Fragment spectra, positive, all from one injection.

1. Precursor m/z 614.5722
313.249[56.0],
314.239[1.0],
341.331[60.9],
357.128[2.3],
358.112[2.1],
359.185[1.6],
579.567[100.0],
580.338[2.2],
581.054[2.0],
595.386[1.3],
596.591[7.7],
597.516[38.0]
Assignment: The ion is C37H76NO5+. Much of the strong signal is not assigned to this ion. RT = 3745 s

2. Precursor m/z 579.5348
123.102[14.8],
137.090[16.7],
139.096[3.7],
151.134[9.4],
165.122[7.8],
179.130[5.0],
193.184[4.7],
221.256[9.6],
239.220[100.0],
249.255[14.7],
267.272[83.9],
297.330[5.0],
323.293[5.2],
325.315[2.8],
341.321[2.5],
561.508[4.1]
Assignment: The ion is C37H71O4+. A better scan would help confirm this. RT = 3745 s

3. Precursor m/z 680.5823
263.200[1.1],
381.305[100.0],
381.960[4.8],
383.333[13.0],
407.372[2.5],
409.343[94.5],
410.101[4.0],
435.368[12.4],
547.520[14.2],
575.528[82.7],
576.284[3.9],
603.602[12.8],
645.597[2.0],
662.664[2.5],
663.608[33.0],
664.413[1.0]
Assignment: The ion is C41H78NO6+. A better scan would help confirm this. RT = 3746 s

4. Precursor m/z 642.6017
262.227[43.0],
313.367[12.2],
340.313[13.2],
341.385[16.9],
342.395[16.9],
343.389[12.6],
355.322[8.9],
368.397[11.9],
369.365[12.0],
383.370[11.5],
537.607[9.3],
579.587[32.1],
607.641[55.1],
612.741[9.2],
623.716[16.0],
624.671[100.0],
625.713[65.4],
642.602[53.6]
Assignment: Ion formula probably C39H80NO5+. A better scan would help confirm this. Much of the strong signal is not assigned to this ion. RT = 3753 s

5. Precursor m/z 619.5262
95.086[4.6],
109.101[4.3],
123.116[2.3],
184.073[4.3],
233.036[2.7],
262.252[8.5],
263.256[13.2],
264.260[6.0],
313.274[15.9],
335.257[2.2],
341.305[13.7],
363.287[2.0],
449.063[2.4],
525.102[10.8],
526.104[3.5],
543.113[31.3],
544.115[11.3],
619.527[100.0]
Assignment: The ion is C37H72NaO5+. RT = 3753 s

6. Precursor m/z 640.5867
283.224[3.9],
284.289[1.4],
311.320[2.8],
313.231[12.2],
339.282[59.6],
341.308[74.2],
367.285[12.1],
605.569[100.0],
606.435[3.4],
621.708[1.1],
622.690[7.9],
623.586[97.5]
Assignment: Ion formula probably C39H78NO5+. RT = 3756 s

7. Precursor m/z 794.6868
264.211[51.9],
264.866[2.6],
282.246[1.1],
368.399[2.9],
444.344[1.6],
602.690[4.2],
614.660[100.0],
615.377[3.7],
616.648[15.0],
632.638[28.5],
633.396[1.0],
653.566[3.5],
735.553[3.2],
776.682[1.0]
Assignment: A weak lead: HexCer 42:1;O2, C48H93NO8, [M+H-H2O]+. RT = 3759 s.
Assigned peaks: 614.660: C43H84N+; 632.638: C42H82NO2+

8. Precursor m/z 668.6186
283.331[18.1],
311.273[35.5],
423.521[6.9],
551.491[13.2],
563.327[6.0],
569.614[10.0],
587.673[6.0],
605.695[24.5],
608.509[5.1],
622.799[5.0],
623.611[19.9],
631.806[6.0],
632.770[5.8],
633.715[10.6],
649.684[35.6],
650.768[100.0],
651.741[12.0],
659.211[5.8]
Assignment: Ion formula probably C41H82NO5+. Much of the strong signal is not assigned to this ion. RT = 3760 s

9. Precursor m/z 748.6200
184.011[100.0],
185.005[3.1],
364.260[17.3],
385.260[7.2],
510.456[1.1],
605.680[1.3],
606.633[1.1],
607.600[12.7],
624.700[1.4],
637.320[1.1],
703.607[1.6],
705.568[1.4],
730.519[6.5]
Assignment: Ion formula probably C42H87NO7P+. A better scan would help confirm this. Much of the strong signal is not assigned to this ion. RT = 3762 s

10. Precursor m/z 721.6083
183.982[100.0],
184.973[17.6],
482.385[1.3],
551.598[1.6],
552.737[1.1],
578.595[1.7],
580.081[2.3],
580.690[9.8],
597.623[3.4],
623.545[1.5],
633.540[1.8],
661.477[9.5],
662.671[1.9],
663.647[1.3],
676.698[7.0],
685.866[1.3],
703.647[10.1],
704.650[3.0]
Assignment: Ion formula probably C43H81N2O6+. This ion alone may not settle the call. Much of the strong signal is not assigned to this ion. RT = 3763 s

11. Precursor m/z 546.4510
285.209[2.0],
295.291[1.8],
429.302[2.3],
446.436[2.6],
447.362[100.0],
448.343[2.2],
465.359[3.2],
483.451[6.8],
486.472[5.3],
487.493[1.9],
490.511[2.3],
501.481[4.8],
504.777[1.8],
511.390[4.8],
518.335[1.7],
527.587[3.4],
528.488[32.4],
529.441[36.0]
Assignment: Ion formula probably C34H60NO4+. RT = 3772 s.
Assigned peaks: 447.362: C32H47O+ (loss of C2H13NO3)

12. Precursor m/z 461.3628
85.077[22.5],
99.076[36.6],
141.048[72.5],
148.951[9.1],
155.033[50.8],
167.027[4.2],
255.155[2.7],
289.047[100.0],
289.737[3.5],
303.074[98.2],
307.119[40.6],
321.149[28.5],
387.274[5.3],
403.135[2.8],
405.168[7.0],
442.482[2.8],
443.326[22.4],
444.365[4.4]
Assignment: The ion is C29H49O4+. A better scan would help confirm this. Much of the strong signal is not assigned to this ion. RT = 3772 s

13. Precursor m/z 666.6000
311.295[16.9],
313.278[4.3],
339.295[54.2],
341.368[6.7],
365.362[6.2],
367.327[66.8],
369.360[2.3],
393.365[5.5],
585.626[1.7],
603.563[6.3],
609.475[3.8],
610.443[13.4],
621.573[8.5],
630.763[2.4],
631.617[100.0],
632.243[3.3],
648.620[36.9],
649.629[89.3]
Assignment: Ion formula probably C41H80NO5+. A better scan would help confirm this. Much of the strong signal is not assigned to this ion. RT = 3775 s

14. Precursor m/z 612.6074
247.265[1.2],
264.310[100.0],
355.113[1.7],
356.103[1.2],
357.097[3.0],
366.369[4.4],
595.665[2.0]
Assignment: Ion formula probably C42H78NO+. This ion alone may not settle the call. Much of the strong signal is not assigned to this ion. RT = 3788 s

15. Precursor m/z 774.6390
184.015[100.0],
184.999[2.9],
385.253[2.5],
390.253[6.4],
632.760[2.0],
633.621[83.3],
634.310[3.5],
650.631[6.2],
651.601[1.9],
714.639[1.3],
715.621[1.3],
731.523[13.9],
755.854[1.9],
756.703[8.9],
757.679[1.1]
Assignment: A weak lead: PE O-39:1, C44H88NO7P, [M+H]+. A better scan would help confirm this. RT = 3796 s.
Assigned peaks: 184.015: C7H7NO3P+; 633.621: C42H81O3+

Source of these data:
Organism or sample type: Mus musculus
Instrument: LTQ Orbitrap Velos
Preparation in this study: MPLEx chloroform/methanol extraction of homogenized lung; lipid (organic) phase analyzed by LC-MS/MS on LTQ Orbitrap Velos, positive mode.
Run details: material: lung; method: lipidomics LC-MS/MS positive mode, LTQ Orbitrap Velos; time: 2 days
Study: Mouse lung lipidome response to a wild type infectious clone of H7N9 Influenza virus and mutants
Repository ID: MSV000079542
